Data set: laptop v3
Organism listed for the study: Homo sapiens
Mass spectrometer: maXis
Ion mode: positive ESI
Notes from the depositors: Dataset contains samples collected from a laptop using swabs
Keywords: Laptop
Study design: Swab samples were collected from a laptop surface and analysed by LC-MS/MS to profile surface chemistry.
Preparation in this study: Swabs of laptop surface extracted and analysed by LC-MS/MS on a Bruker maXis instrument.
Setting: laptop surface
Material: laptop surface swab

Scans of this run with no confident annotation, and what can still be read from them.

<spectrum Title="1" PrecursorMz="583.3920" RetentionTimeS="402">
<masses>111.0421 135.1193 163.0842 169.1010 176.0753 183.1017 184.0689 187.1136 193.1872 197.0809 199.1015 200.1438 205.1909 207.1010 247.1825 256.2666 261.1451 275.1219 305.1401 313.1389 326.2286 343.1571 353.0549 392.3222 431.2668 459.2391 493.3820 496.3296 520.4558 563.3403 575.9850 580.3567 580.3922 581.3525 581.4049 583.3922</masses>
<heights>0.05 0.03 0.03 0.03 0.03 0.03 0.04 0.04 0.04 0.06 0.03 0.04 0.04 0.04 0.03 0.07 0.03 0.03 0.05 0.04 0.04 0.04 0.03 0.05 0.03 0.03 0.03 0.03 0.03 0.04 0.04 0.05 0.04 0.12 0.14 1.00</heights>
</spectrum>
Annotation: Fragments with one fitting formula: 169.1010 C13H13+. Formula: undetermined. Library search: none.

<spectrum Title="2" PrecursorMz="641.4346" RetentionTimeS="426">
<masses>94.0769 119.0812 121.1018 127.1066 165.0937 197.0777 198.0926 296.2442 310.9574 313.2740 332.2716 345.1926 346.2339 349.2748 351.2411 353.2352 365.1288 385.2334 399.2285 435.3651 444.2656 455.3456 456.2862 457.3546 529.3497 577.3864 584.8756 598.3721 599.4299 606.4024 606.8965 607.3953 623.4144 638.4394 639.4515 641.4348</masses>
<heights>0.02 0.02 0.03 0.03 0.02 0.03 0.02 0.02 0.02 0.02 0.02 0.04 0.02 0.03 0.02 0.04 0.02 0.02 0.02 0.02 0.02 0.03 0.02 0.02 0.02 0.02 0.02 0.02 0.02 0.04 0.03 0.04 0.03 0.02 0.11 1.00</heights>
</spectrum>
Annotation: Fragments with one fitting formula: 121.1018 C9H13+, 119.0812 C4H11N2O2+. Formula: undetermined. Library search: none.

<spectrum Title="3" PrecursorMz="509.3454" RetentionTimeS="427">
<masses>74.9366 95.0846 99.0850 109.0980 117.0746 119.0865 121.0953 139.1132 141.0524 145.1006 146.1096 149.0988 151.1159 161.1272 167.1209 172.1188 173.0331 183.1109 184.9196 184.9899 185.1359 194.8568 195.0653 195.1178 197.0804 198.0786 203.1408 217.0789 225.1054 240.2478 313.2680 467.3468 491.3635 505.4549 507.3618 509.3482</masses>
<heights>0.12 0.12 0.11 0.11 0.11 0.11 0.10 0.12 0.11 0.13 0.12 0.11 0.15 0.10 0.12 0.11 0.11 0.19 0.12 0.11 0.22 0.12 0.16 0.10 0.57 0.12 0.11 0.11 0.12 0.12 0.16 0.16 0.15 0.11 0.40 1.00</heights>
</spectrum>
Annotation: Fragments with one fitting formula: 172.1188 C6H14N5O+, 145.1006 C11H13+, 119.0865 C9H11+. Formula: undetermined. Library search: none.

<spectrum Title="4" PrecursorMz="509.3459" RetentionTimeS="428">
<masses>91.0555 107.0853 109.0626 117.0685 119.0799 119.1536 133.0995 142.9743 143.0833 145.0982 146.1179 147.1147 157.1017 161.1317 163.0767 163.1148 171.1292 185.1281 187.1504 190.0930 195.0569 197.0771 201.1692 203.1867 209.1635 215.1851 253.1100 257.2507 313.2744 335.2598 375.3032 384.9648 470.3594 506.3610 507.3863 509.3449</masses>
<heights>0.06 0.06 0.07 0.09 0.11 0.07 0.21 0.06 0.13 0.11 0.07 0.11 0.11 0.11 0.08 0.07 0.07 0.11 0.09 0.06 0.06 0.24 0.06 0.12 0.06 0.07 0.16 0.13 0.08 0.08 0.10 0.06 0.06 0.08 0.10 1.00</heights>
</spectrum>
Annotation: Fragments with one fitting formula: 161.1317 C12H17+, 157.1017 C12H13+, 146.1179 C7H16NO2+, 107.0853 C8H11+. Formula: undetermined. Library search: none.

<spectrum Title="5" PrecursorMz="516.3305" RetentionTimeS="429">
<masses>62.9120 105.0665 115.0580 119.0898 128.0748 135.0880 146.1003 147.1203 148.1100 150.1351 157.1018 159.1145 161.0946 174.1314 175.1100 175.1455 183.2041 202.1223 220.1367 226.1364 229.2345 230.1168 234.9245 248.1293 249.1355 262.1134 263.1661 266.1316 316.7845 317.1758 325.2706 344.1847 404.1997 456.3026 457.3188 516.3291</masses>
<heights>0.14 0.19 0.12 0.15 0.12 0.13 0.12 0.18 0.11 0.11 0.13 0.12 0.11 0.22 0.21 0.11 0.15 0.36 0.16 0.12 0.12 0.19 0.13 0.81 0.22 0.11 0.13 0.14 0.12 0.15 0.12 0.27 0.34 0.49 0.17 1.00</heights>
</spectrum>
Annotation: Likely formula C28H47NO6 ([M+Na]+, ion C28H47NNaO6+). A better scan would help confirm this. Estimated probability 0.83.
Peak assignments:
m/z 148.1100 C8H15NNa+
m/z 157.1018 C12H13+
m/z 161.0946 C9H14NaO+
m/z 175.1100 C10H16NaO+
m/z 202.1223 C13H16NO+
m/z 226.1364 C16H18O+•
m/z 230.1168 C14H16NO2+
m/z 248.1293 C14H18NO3+
m/z 263.1661 C19H21N+•
m/z 266.1316 C18H18O2+•
m/z 317.1758 C19H25O4+
m/z 325.2706 C18H38NaO3+
m/z 344.1847 C18H27NNaO4+
m/z 516.3291 C28H47NNaO6+ (precursor)

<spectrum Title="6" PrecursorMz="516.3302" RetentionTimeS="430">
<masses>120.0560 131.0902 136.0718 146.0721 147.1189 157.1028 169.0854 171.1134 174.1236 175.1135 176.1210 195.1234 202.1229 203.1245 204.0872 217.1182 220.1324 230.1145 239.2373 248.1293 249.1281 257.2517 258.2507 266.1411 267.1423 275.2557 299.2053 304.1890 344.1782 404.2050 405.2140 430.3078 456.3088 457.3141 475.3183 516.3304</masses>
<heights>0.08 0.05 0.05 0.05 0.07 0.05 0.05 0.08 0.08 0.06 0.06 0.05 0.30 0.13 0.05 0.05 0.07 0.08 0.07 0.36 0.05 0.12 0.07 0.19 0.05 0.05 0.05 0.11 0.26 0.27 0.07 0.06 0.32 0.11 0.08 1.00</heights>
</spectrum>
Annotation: Likely formula C28H47NO6 ([M+Na]+, ion C28H47NNaO6+). A better scan would help confirm this. Estimated probability 0.84.
Peak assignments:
m/z 120.0560 C8H8O+•
m/z 146.0721 C10H10O+•
m/z 169.0854 C9H13O3+
m/z 195.1234 C8H19O5+
m/z 202.1229 C13H16NO+
m/z 204.0872 C8H14NO5+
m/z 220.1324 C13H18NO2+
m/z 230.1145 C12H17NNaO2+
m/z 239.2373 C16H31O+
m/z 248.1293 C14H18NO3+
m/z 249.1281 C18H17O+
m/z 404.2050 C20H31NNaO6+
m/z 405.2140 C20H32NNaO6+•
m/z 456.3088 C26H43NNaO4+
m/z 516.3304 C28H47NNaO6+ (precursor)

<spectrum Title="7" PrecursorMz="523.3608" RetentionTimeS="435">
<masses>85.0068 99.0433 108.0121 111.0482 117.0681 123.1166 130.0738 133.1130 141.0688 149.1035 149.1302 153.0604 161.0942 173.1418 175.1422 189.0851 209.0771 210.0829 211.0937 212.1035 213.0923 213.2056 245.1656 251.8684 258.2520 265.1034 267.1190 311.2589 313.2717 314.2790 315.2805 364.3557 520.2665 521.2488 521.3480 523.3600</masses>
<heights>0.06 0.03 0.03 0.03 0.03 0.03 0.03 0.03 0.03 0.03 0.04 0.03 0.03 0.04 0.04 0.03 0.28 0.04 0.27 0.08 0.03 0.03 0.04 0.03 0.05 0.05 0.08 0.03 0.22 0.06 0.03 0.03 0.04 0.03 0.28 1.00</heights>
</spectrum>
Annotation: The ion is C28H52NaO7+. Likely class: Glycerolipids. A better scan would help confirm this. Estimated probability 0.98.
Peak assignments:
m/z 99.0433 C5H7O2+
m/z 123.1166 C9H15+
m/z 141.0688 C11H9+
m/z 161.0942 C9H14NaO+
m/z 209.0771 C9H14NaO4+
m/z 211.0937 C9H16NaO4+
m/z 212.1035 C11H16O4+•
m/z 265.1034 C12H18NaO5+
m/z 267.1190 C12H20NaO5+
m/z 311.2589 C19H35O3+
m/z 313.2717 C19H37O3+
m/z 523.3600 C28H52NaO7+ (precursor)

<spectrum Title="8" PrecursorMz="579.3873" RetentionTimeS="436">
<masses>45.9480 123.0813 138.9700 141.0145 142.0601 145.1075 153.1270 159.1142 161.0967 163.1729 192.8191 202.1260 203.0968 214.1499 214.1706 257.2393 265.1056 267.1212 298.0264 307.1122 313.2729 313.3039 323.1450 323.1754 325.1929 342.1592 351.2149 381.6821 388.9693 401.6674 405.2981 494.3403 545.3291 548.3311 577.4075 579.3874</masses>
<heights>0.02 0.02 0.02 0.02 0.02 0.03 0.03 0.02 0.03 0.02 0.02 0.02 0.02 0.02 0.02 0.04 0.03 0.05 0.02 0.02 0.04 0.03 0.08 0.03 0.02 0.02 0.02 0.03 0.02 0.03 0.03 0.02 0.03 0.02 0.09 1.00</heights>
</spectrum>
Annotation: Fragments with one fitting formula: 145.1075 C5H13N4O+, 142.0601 C5H8N3O2+, 123.0813 C8H11O+. Formula: undetermined. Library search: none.

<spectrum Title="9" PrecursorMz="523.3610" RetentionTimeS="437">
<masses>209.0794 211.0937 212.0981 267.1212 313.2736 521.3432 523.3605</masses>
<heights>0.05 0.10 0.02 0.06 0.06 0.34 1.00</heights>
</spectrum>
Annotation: The ion is C28H52NaO7+.

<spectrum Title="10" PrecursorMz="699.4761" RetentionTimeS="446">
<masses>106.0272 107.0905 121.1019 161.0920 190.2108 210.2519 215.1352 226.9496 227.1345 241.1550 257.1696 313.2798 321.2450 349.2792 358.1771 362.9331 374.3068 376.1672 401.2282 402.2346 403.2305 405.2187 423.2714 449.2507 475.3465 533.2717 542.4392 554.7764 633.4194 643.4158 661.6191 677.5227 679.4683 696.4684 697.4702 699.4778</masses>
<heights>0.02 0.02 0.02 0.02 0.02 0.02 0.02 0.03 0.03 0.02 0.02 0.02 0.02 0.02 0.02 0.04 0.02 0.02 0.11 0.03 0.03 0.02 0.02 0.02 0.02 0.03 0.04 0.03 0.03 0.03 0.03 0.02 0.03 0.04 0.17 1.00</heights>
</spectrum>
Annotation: Precursor loses HF to 679.4683, C4H8 to 643.4158. Fragments with one fitting formula: 161.0920 C6H13N2O3+, 121.1019 C9H13+. Formula: undetermined. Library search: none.

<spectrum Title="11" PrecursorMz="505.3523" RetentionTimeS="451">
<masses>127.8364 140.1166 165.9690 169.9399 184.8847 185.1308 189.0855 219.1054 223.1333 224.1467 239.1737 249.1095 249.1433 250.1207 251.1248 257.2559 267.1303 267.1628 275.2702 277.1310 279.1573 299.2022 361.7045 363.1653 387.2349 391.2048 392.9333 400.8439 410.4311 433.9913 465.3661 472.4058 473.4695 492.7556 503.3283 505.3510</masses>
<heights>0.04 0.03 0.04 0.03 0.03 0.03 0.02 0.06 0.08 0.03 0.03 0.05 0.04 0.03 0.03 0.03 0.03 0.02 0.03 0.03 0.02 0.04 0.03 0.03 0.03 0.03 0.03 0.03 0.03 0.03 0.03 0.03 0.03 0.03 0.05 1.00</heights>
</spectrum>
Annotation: Ion formula probably C30H49O6+.

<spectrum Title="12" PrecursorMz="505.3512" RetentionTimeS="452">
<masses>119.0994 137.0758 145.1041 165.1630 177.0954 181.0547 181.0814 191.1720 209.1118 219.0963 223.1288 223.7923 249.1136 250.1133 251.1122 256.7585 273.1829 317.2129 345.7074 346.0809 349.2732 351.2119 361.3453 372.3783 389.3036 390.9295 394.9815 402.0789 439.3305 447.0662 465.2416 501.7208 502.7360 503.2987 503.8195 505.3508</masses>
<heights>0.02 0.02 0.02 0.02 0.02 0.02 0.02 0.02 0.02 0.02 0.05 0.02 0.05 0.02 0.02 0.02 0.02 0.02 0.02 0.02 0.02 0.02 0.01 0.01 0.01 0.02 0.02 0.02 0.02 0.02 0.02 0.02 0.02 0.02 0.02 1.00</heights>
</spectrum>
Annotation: Ion formula probably C30H49O6+. A better scan would help confirm this.

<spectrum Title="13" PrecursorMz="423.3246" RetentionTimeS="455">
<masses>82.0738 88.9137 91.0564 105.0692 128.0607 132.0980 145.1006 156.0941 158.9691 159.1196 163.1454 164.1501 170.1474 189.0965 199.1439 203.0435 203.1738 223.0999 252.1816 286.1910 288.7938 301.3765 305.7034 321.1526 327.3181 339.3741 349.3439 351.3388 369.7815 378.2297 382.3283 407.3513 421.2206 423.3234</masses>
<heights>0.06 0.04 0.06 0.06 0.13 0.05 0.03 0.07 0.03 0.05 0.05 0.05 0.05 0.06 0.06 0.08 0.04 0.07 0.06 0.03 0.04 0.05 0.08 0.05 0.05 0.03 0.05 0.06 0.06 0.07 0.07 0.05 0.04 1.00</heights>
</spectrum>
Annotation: Ion formula probably C27H44NaO2+. This ion alone may not settle the call.

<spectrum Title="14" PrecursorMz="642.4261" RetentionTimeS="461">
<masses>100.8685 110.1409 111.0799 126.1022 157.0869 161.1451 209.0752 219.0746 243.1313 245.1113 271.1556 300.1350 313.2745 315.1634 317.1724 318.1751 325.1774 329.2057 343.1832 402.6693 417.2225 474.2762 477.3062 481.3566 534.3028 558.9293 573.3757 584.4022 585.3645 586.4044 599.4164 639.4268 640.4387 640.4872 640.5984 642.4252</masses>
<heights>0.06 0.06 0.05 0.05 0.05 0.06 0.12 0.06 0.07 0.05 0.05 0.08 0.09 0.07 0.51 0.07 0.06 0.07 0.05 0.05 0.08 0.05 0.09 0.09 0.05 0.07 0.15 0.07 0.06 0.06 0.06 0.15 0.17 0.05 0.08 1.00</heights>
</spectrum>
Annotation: Fragments with one fitting formula: 157.0869 C8H13O3+, 126.1022 C6H12N3+. Formula: undetermined. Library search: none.

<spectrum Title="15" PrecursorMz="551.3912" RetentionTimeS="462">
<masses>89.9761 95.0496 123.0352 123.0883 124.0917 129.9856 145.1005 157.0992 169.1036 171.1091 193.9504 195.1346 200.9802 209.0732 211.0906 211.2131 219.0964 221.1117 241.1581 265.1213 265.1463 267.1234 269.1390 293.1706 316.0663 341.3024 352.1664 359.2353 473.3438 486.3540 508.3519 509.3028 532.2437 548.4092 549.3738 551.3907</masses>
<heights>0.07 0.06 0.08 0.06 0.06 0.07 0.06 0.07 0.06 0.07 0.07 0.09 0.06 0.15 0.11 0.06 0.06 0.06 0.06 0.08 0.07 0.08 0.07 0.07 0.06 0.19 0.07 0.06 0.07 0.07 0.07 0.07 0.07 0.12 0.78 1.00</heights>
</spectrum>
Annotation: Fragments with one fitting formula: 145.1005 C11H13+, 95.0496 C6H7O+. Formula: undetermined. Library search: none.
